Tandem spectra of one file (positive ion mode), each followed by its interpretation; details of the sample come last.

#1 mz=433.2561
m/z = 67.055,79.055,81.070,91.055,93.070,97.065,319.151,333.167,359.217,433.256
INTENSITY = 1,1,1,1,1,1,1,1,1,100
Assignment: C23H38NaO6+; most likely C23H38O6 as [M+Na]+. No structure assigned. Estimated probability 0.85. CE 27.5.
Annotated peaks: 433.256 C23H38NaO6+ precursor; 333.167 C17H26NaO5+; 97.065 C6H9O+; 93.070 C7H9+; 91.055 C7H7+; 81.070 C6H9+; 79.055 C6H7+; 67.055 C5H7+
Ranked candidates for C23H38O6 [M+Na]+: ornoprostil, CCCCC(C)CC(O)C=CC1C(O)CC(=O)C1CC(=O)CCCCC(=O)OC: 0.44; something else: 0.56

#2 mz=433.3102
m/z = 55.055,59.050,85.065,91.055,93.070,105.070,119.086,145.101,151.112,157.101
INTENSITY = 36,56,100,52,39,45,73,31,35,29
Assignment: Tentative composition C30H41O2+. Likely class: Prenol lipids. Estimated probability 0.81. CE 27.5.
Annotated peaks: 157.101 C12H13+; 151.112 C10H15O+; 145.101 C11H13+; 119.086 C9H11+; 105.070 C8H9+; 93.070 C7H9+; 91.055 C7H7+; 85.065 C5H9O+; 59.050 C3H7O+; 55.055 C4H7+
Ranked candidates for C30H42O3 [M+H-H2O]+: CC(C=CC=C(C)C=CC1=C(C)CC(O)CC1(C)C)=CC=CC=C(C)C=CC(=O)C(C)(C)O: 0.06; CC(C=CC=C(C)C=CC12OC1(C)CC(O)CC2(C)C)=CC=CC=C(C)C=CC=C(C)CO (in silico): 0.05; something else: 0.89

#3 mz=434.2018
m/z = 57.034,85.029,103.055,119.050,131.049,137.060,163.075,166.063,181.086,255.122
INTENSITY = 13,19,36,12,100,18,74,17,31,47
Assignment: Tentatively COc1cc(C=CCO)ccc1OC(CO)COC1OC(CO)C(O)C(O)C1O or a related isomer (C19H28O10, [M+NH4]+). Estimated probability 0.52. CE 27.5.
Annotated peaks: 255.122 C13H19O5+; 181.086 C10H13O3+; 166.063 C9H10O3+•; 163.075 C10H11O2+; 137.060 C8H9O2+; 131.049 C9H7O+; 119.050 C8H7O+; 103.055 C8H7+; 85.029 C4H5O2+; 57.034 C3H5O+
Ranked candidates for C19H28O10 [M+NH4]+: COc1cc(C=CCO)ccc1OC(CO)COC1OC(CO)C(O)C(O)C1O: 0.28; COc1cc(C=CCOC(CO)COC2OC(CO)C(O)C(O)C2O)ccc1O: 0.13; something else: 0.59

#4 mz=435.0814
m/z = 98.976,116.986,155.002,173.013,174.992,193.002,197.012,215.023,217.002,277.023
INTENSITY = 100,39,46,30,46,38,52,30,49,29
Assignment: No annotation. CE 27.5.

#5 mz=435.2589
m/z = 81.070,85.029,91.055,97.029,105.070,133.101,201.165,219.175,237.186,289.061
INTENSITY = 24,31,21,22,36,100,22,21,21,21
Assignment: C21H39O9+; most likely C21H38O9 as [M+H]+. No structure assigned. Estimated probability 0.87. CE 27.5.
Annotated peaks: 237.186 C15H25O2+; 219.175 C15H23O+; 201.165 C15H21+; 133.101 C10H13+; 105.070 C8H9+; 97.029 C5H5O2+; 91.055 C7H7+; 85.029 C4H5O2+; 81.070 C6H9+

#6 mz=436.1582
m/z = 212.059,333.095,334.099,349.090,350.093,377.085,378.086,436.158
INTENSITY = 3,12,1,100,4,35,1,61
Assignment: Mass differences fit C3H9N to 377.085. Tentative formulas, best first: C14H31NO12P+ 0.10. CE 27.5.

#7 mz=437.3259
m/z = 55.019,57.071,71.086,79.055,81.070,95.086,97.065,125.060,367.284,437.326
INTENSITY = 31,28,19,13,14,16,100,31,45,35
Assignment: Tentative composition C26H45O5+. Estimated probability 0.60. CE 27.5.
Annotated peaks: 437.326 C26H45O5+ precursor; 367.284 C22H39O4+; 125.060 C7H9O2+; 97.065 C6H9O+; 95.086 C7H11+; 81.070 C6H9+; 79.055 C6H7+; 71.086 C5H11+; 57.071 C4H9+; 55.019 C3H3O+

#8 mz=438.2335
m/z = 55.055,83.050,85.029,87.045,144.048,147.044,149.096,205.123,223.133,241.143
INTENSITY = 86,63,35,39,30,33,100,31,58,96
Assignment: Tentative composition C19H36NO10+. Estimated probability 0.86. CE 27.5.
Annotated peaks: 241.143 C13H21O4+; 223.133 C13H19O3+; 205.123 C13H17O2+; 149.096 C10H13O+; 147.044 C9H7O2+; 87.045 C4H7O2+; 85.029 C4H5O2+; 83.050 C5H7O+; 55.055 C4H7+

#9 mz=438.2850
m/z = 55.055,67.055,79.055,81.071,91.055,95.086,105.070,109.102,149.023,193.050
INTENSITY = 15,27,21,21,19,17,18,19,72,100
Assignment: Tentative composition C24H40NO6+. Estimated probability 0.82. CE 27.5.
Annotated peaks: 193.050 C10H9O4+; 149.023 C8H5O3+; 109.102 C8H13+; 105.070 C8H9+; 95.086 C7H11+; 91.055 C7H7+; 81.071 C6H9+; 79.055 C6H7+; 67.055 C5H7+; 55.055 C4H7+

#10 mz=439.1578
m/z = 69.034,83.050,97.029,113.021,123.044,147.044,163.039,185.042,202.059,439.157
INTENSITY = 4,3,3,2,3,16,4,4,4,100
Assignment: Tentative composition C19H28NaO10+. Estimated probability 0.53. CE 27.5.
Annotated peaks: 439.157 C19H28NaO10+ precursor; 185.042 C6H10NaO5+; 163.039 C9H7O3+; 147.044 C9H7O2+; 123.044 C7H7O2+; 113.021 C3H6NaO3+; 97.029 C5H5O2+; 83.050 C5H7O+; 69.034 C4H5O+

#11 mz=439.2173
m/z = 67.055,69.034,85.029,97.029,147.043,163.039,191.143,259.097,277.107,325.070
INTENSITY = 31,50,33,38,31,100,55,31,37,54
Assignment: Tentative composition C19H35O11+. Estimated probability 0.78. CE 27.5.
Annotated peaks: 191.143 C13H19O+; 163.039 C9H7O3+; 147.043 C9H7O2+; 97.029 C5H5O2+; 85.029 C4H5O2+; 69.034 C4H5O+; 67.055 C5H7+
Ranked candidates for C19H34O11 [M+H]+: OCC1OC(OC2C(CO)OC(OCC3CCCCC3)C(O)C2O)C(O)C(O)C1O: 0.16; something else: 0.84

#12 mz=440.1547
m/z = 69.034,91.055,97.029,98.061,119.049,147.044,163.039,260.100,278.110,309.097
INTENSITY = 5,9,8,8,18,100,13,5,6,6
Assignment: C20H26NO10+; most likely C20H22O10 as [M+NH4]+. No structure assigned. Estimated probability 0.84. CE 27.5.
Annotated peaks: 309.097 C15H17O7+; 163.039 C9H7O3+; 147.044 C9H7O2+; 119.049 C8H7O+; 97.029 C5H5O2+; 91.055 C7H7+; 69.034 C4H5O+

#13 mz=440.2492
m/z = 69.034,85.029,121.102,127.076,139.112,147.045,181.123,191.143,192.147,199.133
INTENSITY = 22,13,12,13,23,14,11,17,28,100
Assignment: Tentatively 1-Octen-3-yl primeveroside, C=CC(CCCCC)OC1OC(COC2OCC(O)C(O)C2O)C(O)C(O)C1O or a related isomer (C19H34O10, [M+NH4]+). Estimated probability 0.58. CE 27.5.
Annotated peaks: 199.133 C11H19O3+; 191.143 C13H19O+; 181.123 C11H17O2+; 147.045 C9H7O2+; 139.112 C9H15O+; 127.076 C7H11O2+; 121.102 C9H13+; 85.029 C4H5O2+; 69.034 C4H5O+

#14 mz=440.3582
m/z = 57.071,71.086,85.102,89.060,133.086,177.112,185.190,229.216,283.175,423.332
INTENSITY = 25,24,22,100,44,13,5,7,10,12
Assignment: Tentatively CCCCCCCCCCOCCOCCOCCOCCOCCOCCO or a related isomer (C22H46O7, [M+NH4]+). Likely class: Organooxygen compounds. Estimated probability 0.64. CE 27.5.
Annotated peaks: 423.332 C22H47O7+; 283.175 C12H27O7+; 229.216 C14H29O2+; 185.190 C12H25O+; 177.112 C8H17O4+; 133.086 C6H13O3+; 89.060 C4H9O2+; 85.102 C6H13+; 71.086 C5H11+; 57.071 C4H9+
Ranked candidates for C22H46O7 [M+NH4]+: CCCCCCCCCCOCCOCCOCCOCCOCCOCCO: 0.64; CC(C)CCCCCCCOCCOCCOCCOCCOCCOCCO: 0.06; something else: 0.30

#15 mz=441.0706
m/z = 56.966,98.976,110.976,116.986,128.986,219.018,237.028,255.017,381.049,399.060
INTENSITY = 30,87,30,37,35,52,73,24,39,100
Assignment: Probably not a sample metabolite as such: calcium adduct ion, CaC17H21O11+. Estimated probability 0.81. CE 27.5.

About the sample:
Study organism: Lygodium japonicum
Instrument: Q Exactive
Dataset: Reference metabolome of Lygodium japonicum, several tissues, redundant spectra removed
